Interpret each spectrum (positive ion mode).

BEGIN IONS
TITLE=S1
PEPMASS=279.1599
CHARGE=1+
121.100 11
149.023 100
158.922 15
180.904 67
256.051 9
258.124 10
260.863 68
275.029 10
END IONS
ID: Ion C16H23O4+, likely [M+H]+ of C16H22O4; structure open. tR 0.1 min.

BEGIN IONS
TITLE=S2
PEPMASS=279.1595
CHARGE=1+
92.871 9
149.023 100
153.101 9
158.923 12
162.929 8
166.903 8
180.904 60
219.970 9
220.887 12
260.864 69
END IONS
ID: The ion is C16H23O4+. This scan alone may not settle the call. tR 0.3 min.

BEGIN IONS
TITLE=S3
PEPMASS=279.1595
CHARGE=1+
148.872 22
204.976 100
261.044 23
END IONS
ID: Best ion formula, uncertain: C16H23O4+. This scan alone may not settle the call. Much of the strong signal is not assigned to this ion. tR 0.3 min.

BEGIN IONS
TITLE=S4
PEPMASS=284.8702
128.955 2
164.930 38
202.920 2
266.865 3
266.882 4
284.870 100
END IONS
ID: Likely inorganic or metal-containing ion. (p = 0.80). tR 0.4 min.

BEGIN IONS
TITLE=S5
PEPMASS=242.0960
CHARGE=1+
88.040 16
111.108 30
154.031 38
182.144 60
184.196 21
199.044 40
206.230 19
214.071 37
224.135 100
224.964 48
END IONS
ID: Small ions: 88.040 C3H6NO2+. tR 0.5 min.

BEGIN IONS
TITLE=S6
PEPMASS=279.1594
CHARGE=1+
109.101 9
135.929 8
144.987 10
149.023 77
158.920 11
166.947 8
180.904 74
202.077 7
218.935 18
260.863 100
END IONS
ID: Best ion formula, uncertain: C16H23O4+. This scan alone may not settle the call. tR 0.5 min.

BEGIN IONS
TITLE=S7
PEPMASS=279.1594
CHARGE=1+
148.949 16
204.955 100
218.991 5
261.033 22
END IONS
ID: Best ion formula, uncertain: C16H23O4+. This scan alone may not settle the call. Much of the strong signal is not assigned to this ion. tR 0.5 min.

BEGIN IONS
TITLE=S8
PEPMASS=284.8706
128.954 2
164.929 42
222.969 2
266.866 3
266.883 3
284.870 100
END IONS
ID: Likely inorganic or metal-containing ion. (p = 0.80). tR 0.6 min.

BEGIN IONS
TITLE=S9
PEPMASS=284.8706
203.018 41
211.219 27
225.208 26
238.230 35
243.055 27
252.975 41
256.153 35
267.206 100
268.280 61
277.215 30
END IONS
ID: Likely inorganic or metal-containing ion. This scan alone may not settle the call. (p = 0.78). tR 0.6 min.

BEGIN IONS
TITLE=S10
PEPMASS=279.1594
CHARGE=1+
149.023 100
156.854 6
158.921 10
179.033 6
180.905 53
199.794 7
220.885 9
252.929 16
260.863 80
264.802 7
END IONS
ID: Best ion formula, uncertain: C16H23O4+. This scan alone may not settle the call. tR 0.7 min.

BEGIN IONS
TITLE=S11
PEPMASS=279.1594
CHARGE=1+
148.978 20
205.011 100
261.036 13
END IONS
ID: Best ion formula, uncertain: C16H23O4+. This scan alone may not settle the call. Much of the strong signal is not assigned to this ion. tR 0.7 min.

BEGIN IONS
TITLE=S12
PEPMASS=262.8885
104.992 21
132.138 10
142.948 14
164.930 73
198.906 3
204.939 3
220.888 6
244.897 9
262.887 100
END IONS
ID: Likely inorganic or metal-containing ion. (p = 0.80). tR 0.8 min.

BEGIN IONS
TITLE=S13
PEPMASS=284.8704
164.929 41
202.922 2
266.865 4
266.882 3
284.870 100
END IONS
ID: Likely inorganic or metal-containing ion. (p = 0.80). tR 0.8 min.

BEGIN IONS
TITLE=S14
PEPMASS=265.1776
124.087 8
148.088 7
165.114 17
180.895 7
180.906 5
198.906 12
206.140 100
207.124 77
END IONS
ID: Unknown. tR 0.8 min.

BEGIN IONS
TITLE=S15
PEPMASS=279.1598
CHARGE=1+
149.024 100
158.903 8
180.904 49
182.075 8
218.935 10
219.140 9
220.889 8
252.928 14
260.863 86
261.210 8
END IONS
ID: The ion is C16H23O4+. This scan alone may not settle the call. tR 0.9 min.

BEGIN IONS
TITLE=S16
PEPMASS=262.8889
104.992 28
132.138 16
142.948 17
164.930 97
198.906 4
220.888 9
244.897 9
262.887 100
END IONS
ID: Likely inorganic or metal-containing ion. (p = 0.80). tR 1.0 min.

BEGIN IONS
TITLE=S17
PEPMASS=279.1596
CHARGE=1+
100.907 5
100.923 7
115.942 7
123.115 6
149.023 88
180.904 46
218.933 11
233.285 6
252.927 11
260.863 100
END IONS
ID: The ion is C16H23O4+. This scan alone may not settle the call. tR 1.1 min.

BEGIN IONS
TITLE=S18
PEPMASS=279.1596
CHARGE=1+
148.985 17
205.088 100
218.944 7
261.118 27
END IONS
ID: Best ion formula, uncertain: C16H23O4+. This scan alone may not settle the call. Much of the strong signal is not assigned to this ion. tR 1.2 min.

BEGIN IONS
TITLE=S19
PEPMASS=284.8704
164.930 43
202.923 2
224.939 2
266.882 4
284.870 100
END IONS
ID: Likely inorganic or metal-containing ion. (p = 0.80). tR 1.2 min.

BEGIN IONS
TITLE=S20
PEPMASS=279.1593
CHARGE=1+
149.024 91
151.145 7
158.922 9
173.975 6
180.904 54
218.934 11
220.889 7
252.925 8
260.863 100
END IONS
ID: The ion is C16H23O4+. This scan alone may not settle the call. tR 1.4 min.

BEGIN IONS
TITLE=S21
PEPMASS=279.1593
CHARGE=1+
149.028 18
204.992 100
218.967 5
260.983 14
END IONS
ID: The ion is C16H23O4+. This scan alone may not settle the call. Much of the strong signal is not assigned to this ion. tR 1.4 min.

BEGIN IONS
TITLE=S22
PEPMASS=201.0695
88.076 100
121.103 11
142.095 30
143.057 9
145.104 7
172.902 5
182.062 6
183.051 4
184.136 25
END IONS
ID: Losses from the precursor: HPO3 to 121.103. Small ions: 88.076 C4H10NO+. tR 1.5 min.

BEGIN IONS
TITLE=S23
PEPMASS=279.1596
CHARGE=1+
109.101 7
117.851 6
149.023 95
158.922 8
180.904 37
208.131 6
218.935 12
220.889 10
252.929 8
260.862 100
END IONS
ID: The ion is C16H23O4+. This scan alone may not settle the call. tR 1.6 min.

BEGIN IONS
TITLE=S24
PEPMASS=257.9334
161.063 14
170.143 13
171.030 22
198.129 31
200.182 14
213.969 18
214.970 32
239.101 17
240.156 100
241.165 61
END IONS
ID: Likely inorganic or metal-containing ion. This scan alone may not settle the call. (p = 0.78). tR 1.6 min.

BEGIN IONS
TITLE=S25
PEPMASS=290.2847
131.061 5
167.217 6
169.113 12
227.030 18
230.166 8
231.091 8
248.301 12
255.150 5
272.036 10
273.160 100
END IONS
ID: Best ion formula, uncertain: C20H36N+. This scan alone may not settle the call. Much of the strong signal is not assigned to this ion. tR 1.7 min.

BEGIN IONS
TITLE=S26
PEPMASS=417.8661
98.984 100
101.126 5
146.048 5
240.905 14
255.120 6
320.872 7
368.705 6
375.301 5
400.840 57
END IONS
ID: Likely inorganic or metal-containing ion. (p = 0.80). tR 1.7 min.

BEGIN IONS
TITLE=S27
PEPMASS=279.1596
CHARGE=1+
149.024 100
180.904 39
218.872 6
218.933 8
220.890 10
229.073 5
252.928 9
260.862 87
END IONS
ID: The ion is C16H23O4+. This scan alone may not settle the call. tR 1.7 min.

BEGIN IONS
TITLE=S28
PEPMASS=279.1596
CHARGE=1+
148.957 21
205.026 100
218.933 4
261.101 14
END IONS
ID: Best ion formula, uncertain: C16H23O4+. This scan alone may not settle the call. Much of the strong signal is not assigned to this ion. tR 1.8 min.

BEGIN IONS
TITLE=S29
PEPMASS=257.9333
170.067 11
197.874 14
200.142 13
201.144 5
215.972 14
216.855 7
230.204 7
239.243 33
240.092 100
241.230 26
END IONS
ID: Likely inorganic or metal-containing ion. This scan alone may not settle the call. (p = 0.78). tR 1.9 min.

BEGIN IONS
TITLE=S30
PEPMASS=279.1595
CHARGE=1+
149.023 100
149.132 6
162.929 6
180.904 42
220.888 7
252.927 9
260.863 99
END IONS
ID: Ion C16H23O4+, likely [M+H]+ of C16H22O4; structure open. tR 1.9 min.

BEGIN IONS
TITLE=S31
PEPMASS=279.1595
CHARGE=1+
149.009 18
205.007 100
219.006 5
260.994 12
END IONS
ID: Best ion formula, uncertain: C16H23O4+. This scan alone may not settle the call. Much of the strong signal is not assigned to this ion. tR 2.0 min.

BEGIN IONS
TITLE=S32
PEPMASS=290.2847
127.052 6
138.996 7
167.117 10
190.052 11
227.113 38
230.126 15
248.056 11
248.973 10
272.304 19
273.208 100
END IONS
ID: Best ion formula, uncertain: C20H36N+. This scan alone may not settle the call. Much of the strong signal is not assigned to this ion. tR 2.1 min.

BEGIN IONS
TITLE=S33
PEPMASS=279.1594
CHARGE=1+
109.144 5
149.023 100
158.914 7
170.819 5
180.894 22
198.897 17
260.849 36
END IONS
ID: Ion C16H23O4+, likely [M+H]+ of C16H22O4; structure open. Likely class: Benzene and substituted derivatives. (p = 0.82). tR 2.2 min.
Candidates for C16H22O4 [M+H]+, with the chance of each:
Octyl hydrogen phthalate, CCCCCCCCOC(=O)c1ccccc1C(=O)O (17%)
Dibutyl phthalate, CCCCOC(=O)c1ccccc1C(=O)OCCCC (5%)
Diisobutyl phthalate, CC(C)COC(=O)c1ccccc1C(=O)OCC(C)C (4%)
none of these (74%)

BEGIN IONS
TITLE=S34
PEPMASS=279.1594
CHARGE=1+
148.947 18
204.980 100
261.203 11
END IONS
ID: Best ion formula, uncertain: C16H23O4+. This scan alone may not settle the call. Much of the strong signal is not assigned to this ion. tR 2.2 min.

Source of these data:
Organism or sample type: Homo sapiens
MS platform: LTQ Velos ETD
This injection: clinical group: undiagnosed disease network participant (proband or relative); method: LC-MS/MS lipidomics positive mode; material: blood plasma
Data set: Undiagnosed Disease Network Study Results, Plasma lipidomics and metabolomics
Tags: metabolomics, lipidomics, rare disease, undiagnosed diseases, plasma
